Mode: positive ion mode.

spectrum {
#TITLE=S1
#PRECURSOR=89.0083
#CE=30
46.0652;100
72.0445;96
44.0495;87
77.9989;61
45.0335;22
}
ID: No annotation. The spectrum may be mixed. Eluted at 4.7 min.

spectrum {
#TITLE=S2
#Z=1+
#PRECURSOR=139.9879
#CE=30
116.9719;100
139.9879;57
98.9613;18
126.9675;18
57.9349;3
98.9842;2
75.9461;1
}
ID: Likely inorganic or metal-containing ion. Estimated probability 0.80. Eluted at 4.7 min.

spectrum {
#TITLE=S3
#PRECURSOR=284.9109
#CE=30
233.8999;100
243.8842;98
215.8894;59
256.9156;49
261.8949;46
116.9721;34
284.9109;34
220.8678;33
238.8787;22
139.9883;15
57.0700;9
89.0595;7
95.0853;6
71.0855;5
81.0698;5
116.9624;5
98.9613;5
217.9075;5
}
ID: Likely inorganic or metal-containing ion. Estimated probability 0.80. Eluted at 4.7 min.

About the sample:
Sample origin: Lacticaseibacillus casei
Acquired on: Thermo Orbitrap Exploris 120
Sample metadata: dose: 1.5 mM; medium: MRS; material: bacterial cells; treatment: hydrogen peroxide oxidative stress; time: 2 hours; genotype: wild type; method: positive ion mode, reversed phase
Dataset: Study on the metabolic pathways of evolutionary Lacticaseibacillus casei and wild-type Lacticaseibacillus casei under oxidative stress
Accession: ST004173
